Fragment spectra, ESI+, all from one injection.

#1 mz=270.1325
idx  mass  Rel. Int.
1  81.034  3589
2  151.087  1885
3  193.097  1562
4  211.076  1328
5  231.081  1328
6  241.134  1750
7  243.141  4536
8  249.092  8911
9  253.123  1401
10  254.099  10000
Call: Ion formula probably C13H20NO5+. This scan alone may not settle the call. Much of the strong signal is not assigned to this ion. Elutes at 9.4 min.

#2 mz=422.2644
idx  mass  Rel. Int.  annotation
1  72.082  3582  C4H10N+
2  86.097  1000  C5H12N+
3  96.045  4954  C5H6NO+
4  97.065  930  C6H9O+
5  168.139  5791  C10H18NO+
6  196.134  1550  C11H18NO2+
7  211.145  2642  C11H19N2O2+
8  263.176  6279  C15H23N2O2+ (C7H13NO3 lost)
9  309.184  1713  C19H23N3O+•
10  422.269  10000  C22H36N3O5+ precursor
Call: Ion formula probably C22H36N3O5+. Elutes at 9.4 min.

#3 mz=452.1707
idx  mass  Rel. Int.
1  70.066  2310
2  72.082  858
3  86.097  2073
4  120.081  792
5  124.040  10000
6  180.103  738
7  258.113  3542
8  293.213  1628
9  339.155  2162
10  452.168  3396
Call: By mass alone: 124.040 C6H6NO2+, 120.081 C8H10N+, 86.097 C5H12N+, 72.082 C4H10N+, 70.066 C4H8N+. Possible markers: 86.097 (leucine or isoleucine immonium), 70.066 (proline immonium). No formula scored well. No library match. Elutes at 9.4 min.

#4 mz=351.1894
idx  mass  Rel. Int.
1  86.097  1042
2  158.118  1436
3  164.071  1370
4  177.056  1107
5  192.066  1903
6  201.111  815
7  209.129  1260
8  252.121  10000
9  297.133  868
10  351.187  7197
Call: By mass alone: 158.118 C8H16NO2+, 86.097 C5H12N+. No formula scored well. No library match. Elutes at 9.4 min.

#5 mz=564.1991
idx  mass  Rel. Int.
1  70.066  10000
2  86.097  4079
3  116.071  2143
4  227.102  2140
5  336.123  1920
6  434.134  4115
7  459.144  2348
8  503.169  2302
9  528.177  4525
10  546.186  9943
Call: By mass alone: 116.071 C5H10NO2+, 86.097 C5H12N+, 70.066 C4H8N+. Possible markers: 86.097 (leucine or isoleucine immonium), 70.066 (proline immonium). No formula scored well. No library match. Elutes at 9.4 min.

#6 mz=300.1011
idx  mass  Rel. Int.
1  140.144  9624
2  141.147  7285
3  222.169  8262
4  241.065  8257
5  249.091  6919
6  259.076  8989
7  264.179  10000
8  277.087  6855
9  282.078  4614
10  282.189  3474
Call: By mass alone: 140.144 C9H18N+. No formula scored well. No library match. Elutes at 9.4 min.

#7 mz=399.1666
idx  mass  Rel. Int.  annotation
1  70.066  1071  C4H8N+
2  86.097  937  C5H12N+
3  199.087  664  C12H11N2O+
4  227.082  4731  C13H11N2O2+ (C7H12N2O3 lost)
5  229.093  3542
6  247.104  2197  C8H15N4O5+ (C12H8 lost)
7  264.114  1542  C16H14N3O+ (C4H9NO4 lost)
8  282.125  10000  C16H16N3O2+ (C4H7NO3 lost)
9  310.122  588
10  381.179  6206
Call: C20H23N4O5+; most likely C20H22N4O5 as [M+H]+. No structure assigned. Elutes at 9.4 min.

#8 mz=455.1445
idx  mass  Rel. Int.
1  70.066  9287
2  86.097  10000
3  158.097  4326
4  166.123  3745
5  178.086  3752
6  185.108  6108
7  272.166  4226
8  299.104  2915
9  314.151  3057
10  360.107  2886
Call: Candidate ion formulas, none certain: C23H23N2O8+ (score 0.62, explains 83%). If right, neutral C23H22N2O8, [M+H]+. If C23H23N2O8+: peaks explained: 299.104 C16H15N2O4+, 185.108 C12H13N2+, 178.086 C10H12NO2+, 166.123 C10H16NO+, 158.097 C11H12N+, 86.097 C5H12N+, 70.066 C4H8N+. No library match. Elutes at 9.4 min.

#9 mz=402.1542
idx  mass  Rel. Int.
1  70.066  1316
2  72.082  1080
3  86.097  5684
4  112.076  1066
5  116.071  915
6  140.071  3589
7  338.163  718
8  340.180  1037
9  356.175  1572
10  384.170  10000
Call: By mass alone: 140.071 C7H10NO2+, 116.071 C5H10NO2+, 112.076 C6H10NO+, 86.097 C5H12N+, 72.082 C4H10N+, 70.066 C4H8N+. Possible markers: 86.097 (leucine or isoleucine immonium). No formula scored well. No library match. Elutes at 9.4 min.

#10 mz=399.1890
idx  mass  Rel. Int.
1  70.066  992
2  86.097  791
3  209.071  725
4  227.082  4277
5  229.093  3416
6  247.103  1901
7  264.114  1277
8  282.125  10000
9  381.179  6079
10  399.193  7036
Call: By mass alone: 86.097 C5H12N+, 70.066 C4H8N+. No formula scored well. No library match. Elutes at 9.4 min.

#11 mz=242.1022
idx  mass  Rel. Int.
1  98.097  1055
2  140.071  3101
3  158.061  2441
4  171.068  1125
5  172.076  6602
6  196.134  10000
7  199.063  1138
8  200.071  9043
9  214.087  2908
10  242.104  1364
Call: Ion formula probably C11H16NO5+. Another ion of the same compound would help confirm this. Elutes at 9.4 min.

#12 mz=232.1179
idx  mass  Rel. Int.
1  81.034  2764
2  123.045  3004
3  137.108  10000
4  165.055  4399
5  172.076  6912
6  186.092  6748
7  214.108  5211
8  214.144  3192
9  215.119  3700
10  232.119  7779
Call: Ion formula probably C10H18NO5+. Elutes at 9.4 min.

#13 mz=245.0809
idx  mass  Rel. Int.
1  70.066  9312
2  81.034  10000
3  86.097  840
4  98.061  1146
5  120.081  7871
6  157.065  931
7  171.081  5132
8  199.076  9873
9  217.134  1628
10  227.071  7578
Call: Neutral losses: H2O to 227.071, CH2O2 to 199.076, C2H2O3 to 171.081. By mass alone: 98.061 C5H8NO+, 86.097 C5H12N+, 81.034 C5H5O+, 70.066 C4H8N+. Possible markers: 70.066 (proline immonium). No formula scored well. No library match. Elutes at 9.4 min.

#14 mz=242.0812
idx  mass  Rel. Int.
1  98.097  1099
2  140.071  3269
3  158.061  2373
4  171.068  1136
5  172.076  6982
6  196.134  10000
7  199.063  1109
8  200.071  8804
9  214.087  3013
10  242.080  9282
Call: Neutral losses: CO to 214.087, C2H2O to 200.071. By mass alone: 140.071 C7H10NO2+, 98.097 C6H12N+. No formula scored well. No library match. Elutes at 9.4 min.

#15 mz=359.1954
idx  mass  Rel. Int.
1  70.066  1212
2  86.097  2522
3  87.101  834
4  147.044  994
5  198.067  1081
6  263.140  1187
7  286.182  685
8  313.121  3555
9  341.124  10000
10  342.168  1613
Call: By mass alone: 86.097 C5H12N+, 70.066 C4H8N+. Possible markers: 86.097 (leucine or isoleucine immonium). No formula scored well. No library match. Elutes at 9.4 min.

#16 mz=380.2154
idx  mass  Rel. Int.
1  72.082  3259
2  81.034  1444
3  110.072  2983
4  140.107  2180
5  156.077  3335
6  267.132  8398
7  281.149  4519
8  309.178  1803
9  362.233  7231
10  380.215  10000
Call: By mass alone: 156.077 C6H10N3O2+, 110.072 C5H8N3+, 81.034 C5H5O+, 72.082 C4H10N+. Possible markers: 110.072 (histidine immonium). No formula scored well. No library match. Elutes at 9.4 min.

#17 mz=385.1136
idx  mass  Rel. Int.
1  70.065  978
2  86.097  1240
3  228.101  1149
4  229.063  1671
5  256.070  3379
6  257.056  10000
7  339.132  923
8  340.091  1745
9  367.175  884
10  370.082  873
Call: By mass alone: 86.097 C5H12N+, 70.065 C4H8N+. Candidate ion formulas, none certain: C18H17N4O6+ (score 0.30, explains 66%). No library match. Elutes at 9.4 min.

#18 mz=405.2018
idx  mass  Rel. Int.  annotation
1  70.066  1221  C4H8N+
2  86.097  1482  C5H12N+
3  212.127  1378
4  243.150  1172  C15H19N2O+ (C6H10O5 lost)
5  246.161  10000
6  261.160  6045  C15H21N2O2+ (C6H8O4 lost)
7  271.145  1293  C16H19N2O2+ (C5H10O4 lost)
8  359.156  1410
9  369.182  1586  C21H25N2O4+ (2 H2O lost)
10  405.199  3074  C21H29N2O6+ precursor
Call: Ion formula C21H29N2O6+; adduct and structure open. Another ion of the same compound would help confirm this. Elutes at 9.4 min.

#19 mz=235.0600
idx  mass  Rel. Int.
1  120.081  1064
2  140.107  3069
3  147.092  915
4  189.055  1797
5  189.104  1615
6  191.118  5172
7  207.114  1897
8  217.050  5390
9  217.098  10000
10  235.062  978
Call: Neutral losses: H2O to 217.050, CH2O2 to 189.055. No formula scored well. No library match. Elutes at 9.4 min.

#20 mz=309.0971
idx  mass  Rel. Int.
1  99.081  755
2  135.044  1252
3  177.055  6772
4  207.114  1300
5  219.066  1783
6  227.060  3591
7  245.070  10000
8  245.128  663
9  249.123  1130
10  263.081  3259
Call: Reads as calcium adduct ion (CaC9H21N2O7+). Elutes at 9.4 min.

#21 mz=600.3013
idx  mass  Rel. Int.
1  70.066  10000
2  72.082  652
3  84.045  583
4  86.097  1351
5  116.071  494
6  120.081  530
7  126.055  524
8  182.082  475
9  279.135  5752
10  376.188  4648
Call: By mass alone: 126.055 C6H8NO2+, 120.081 C8H10N+, 86.097 C5H12N+, 72.082 C4H10N+, 70.066 C4H8N+. Possible markers: 70.066 (proline immonium). No formula scored well. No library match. Elutes at 9.4 min.

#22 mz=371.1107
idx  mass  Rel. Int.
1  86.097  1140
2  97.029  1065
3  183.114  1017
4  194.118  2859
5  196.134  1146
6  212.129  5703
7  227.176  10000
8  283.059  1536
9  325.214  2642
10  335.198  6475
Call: By mass alone: 97.029 C5H5O2+, 86.097 C5H12N+. No formula scored well. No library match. Elutes at 9.4 min.

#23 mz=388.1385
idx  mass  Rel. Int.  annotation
1  70.066  3230  C4H8N+
2  72.082  2100  C4H10N+
3  86.097  10000  C5H12N+
4  120.081  2561  C8H10N+
5  256.098  2194  C15H14NO3+ (C5H8O4 lost)
6  285.124  2025
7  319.076  2192
8  327.167  2939
9  370.130  1804  C20H20NO6+ (H2O lost)
10  370.182  5376
Call: Ion formula probably C20H22NO7+. Elutes at 9.4 min.

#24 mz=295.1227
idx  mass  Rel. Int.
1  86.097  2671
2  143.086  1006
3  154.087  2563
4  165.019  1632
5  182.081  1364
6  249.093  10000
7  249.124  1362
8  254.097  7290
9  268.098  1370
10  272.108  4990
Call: By mass alone: 154.087 C8H12NO2+, 143.086 C11H11+, 86.097 C5H12N+. Possible markers: 86.097 (leucine or isoleucine immonium). No formula scored well. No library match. Elutes at 9.4 min.

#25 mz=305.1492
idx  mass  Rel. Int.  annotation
1  70.066  1193  C4H8N+
2  180.103  3533  C10H14NO2+ (C6H7NO2 lost)
3  181.134  10000  C10H17N2O+ (C6H4O3 lost)
4  209.129  4004  C11H17N2O2+ (C5H4O2 lost)
5  237.124  1021  C12H17N2O3+ (C4H4O lost)
6  259.087  4089
7  260.091  875
8  287.081  4883
9  288.086  842
10  305.150  3171  C16H21N2O4+ precursor
Call: C16H21N2O4+; most likely C16H20N2O4 as [M+H]+. No structure assigned. Elutes at 9.4 min.

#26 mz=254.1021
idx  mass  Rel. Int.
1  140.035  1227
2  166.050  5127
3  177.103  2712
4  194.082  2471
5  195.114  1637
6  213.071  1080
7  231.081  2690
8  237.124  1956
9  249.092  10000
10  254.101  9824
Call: Neutral losses: C2H4O2 to 194.082. By mass alone: 140.035 C6H6NO3+. No formula scored well. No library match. Elutes at 9.4 min.

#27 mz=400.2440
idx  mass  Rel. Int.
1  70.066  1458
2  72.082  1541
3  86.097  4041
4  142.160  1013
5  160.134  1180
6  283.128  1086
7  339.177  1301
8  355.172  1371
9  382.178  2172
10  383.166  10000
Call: By mass alone: 160.134 C8H18NO2+, 142.160 C9H20N+, 86.097 C5H12N+, 72.082 C4H10N+, 70.066 C4H8N+. Possible markers: 86.097 (leucine or isoleucine immonium). No formula scored well. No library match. Elutes at 9.4 min.

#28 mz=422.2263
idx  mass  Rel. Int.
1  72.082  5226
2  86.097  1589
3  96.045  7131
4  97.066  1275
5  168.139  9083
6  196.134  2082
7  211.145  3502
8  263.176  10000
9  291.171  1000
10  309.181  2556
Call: By mass alone: 168.139 C10H18NO+, 97.066 C6H9O+, 96.045 C5H6NO+, 86.097 C5H12N+, 72.082 C4H10N+. Possible markers: 86.097 (leucine or isoleucine immonium). Candidate ion formulas, none certain: C19H33N3NaO6+ (score 0.12, explains 100%). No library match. Elutes at 9.4 min.

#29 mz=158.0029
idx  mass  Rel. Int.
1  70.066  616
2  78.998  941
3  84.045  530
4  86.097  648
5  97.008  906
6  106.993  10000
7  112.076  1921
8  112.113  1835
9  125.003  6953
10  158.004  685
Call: No formula scored well. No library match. Elutes at 9.4 min.

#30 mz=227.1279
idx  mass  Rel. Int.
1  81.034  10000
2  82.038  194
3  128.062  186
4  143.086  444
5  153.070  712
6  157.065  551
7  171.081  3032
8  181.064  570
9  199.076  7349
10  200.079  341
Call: C12H19O4+; most likely C12H18O4 as [M+H]+. No structure assigned. Elutes at 9.4 min.

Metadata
Source given for the study: cereal vinegar sediment (food)
Instrument: Q Exactive HF-X
Sample metadata: material: cereal vinegar sediment; method: positive mode, HSS T3, Q Exactive HF-X; extract: 80% methanol
Study: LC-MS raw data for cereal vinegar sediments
